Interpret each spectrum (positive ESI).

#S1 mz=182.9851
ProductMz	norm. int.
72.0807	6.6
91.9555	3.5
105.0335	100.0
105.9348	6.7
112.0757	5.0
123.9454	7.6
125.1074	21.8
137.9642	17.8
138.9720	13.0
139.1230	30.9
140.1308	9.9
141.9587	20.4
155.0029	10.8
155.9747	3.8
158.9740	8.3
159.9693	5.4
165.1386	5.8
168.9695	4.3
Precursor loses CH3NO to 137.9642. Formula: undetermined. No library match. RT = 3.9 min

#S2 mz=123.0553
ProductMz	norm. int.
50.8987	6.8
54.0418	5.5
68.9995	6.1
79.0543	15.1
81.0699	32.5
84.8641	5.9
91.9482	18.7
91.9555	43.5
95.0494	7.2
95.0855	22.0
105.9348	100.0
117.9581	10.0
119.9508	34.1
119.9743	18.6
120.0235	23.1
Best ion formula, uncertain: C6H7N2O+. Much of the strong signal is not assigned to this ion. RT = 3.9 min

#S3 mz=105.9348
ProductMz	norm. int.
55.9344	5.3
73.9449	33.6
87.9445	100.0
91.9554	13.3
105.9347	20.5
Reads as inorganic or metal-containing ion. Estimated probability 0.80. RT = 4.0 min

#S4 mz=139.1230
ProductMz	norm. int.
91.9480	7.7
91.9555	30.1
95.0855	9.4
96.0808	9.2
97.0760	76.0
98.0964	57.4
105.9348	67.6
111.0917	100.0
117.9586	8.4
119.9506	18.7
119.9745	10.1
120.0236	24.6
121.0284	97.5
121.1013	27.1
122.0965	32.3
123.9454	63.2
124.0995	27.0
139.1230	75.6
Ion formula C8H15N2+; adduct and structure open. RT = 4.0 min

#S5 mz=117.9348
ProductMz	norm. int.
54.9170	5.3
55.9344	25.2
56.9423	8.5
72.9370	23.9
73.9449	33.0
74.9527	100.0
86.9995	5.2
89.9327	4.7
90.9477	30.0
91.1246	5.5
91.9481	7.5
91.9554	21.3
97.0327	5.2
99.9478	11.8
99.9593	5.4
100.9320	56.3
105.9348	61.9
Reads as inorganic or metal-containing ion. Estimated probability 0.80. RT = 4.2 min

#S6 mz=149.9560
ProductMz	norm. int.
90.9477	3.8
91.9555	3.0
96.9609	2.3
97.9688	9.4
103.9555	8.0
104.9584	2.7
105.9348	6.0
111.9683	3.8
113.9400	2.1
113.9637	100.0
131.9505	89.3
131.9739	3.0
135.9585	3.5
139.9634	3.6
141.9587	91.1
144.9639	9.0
Reads as inorganic or metal-containing ion. Estimated probability 0.80. RT = 4.3 min

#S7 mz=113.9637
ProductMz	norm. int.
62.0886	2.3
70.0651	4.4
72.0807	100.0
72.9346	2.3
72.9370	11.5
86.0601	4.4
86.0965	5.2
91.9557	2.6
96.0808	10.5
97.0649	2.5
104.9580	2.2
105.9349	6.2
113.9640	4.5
Formula: undetermined. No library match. RT = 4.4 min

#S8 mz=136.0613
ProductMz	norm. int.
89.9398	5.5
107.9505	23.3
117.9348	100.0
Best ion formula, uncertain: C5H6N5+. Much of the strong signal is not assigned to this ion. RT = 4.5 min

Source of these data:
Source given for the study: environmental samples
Instrument: LTQ Orbitrap Velos Pro
Time: day 28
Material: stream water
Microcosm type: abiotic
Treatment: DBNPA biocide
Setting: West Elk stream
Health: hydraulic fracturing unimpacted
Title: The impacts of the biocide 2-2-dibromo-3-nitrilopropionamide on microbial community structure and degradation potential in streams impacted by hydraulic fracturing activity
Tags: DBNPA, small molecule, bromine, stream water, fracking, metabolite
